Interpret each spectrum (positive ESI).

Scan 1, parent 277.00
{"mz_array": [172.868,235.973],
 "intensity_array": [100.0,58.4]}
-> Likely inorganic or metal-containing ion. This scan alone may not settle the call. Retention 292 s.

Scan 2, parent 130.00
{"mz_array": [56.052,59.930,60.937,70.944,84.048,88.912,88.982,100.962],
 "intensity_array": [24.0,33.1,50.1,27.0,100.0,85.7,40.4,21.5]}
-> Likely inorganic or metal-containing ion. Retention 292 s.

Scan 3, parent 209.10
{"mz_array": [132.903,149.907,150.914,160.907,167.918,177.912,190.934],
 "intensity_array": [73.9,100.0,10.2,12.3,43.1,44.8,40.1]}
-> Likely inorganic or metal-containing ion. Retention 292 s.

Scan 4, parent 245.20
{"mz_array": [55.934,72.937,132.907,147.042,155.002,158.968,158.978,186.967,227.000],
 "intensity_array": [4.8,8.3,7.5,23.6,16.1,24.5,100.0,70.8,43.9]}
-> Likely inorganic or metal-containing ion. This scan alone may not settle the call. Retention 292 s.

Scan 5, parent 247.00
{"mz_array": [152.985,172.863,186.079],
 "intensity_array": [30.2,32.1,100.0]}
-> Likely inorganic or metal-containing ion. This scan alone may not settle the call. Retention 292 s.

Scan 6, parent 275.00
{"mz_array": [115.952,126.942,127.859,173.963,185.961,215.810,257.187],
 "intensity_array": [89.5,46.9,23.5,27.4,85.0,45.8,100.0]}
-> Likely inorganic or metal-containing ion. This scan alone may not settle the call. Retention 293 s.

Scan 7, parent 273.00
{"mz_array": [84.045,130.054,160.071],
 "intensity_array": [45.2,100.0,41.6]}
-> Likely inorganic or metal-containing ion. This scan alone may not settle the call. Retention 293 s.

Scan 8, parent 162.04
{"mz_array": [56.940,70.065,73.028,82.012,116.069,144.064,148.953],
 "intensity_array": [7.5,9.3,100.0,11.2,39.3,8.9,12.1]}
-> Fragments with one fitting formula: 73.028 C3H5O2+. No confident formula. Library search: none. Retention 293 s.

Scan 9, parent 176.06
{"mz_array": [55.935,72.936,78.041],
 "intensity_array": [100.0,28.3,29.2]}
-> Likely inorganic or metal-containing ion. This scan alone may not settle the call. The spectrum may be mixed. Retention 293 s.

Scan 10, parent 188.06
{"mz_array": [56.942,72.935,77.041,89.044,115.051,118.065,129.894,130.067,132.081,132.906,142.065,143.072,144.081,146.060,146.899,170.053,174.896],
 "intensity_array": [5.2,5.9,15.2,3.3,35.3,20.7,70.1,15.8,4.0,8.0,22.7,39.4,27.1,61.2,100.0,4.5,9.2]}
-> Likely inorganic or metal-containing ion. This scan alone may not settle the call. Retention 293 s.

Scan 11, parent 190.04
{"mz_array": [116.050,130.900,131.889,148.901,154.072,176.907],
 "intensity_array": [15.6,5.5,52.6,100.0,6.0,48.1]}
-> Likely inorganic or metal-containing ion. This scan alone may not settle the call. Retention 293 s.

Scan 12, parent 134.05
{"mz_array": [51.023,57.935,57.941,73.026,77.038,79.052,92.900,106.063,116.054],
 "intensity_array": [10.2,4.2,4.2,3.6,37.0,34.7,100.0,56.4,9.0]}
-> Likely inorganic or metal-containing ion. This scan alone may not settle the call. Retention 293 s.

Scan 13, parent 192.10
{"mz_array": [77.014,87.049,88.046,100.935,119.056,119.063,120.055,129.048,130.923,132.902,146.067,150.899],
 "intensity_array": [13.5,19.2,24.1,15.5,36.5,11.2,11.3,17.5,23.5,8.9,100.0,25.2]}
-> Likely inorganic or metal-containing ion. This scan alone may not settle the call. The spectrum may be mixed. Retention 294 s.

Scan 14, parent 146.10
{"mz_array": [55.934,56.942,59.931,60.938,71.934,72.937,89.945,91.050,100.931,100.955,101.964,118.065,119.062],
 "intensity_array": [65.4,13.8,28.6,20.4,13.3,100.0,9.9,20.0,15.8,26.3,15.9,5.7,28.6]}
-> Likely inorganic or metal-containing ion. Retention 294 s.

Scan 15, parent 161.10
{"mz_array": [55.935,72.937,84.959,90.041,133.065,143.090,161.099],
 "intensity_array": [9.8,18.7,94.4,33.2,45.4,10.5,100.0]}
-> Likely inorganic or metal-containing ion. This scan alone may not settle the call. The spectrum may be mixed. Retention 294 s.

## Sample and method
Species: Mus musculus
Mass spectrometer: ABI Sciex 5600 TripleTOF
Preparation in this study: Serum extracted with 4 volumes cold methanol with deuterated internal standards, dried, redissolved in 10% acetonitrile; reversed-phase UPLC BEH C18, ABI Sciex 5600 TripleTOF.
Material: serum
Treatment: none (chow diet)
Genotype: Ahr heterozygous (Ahr+/-)
Sample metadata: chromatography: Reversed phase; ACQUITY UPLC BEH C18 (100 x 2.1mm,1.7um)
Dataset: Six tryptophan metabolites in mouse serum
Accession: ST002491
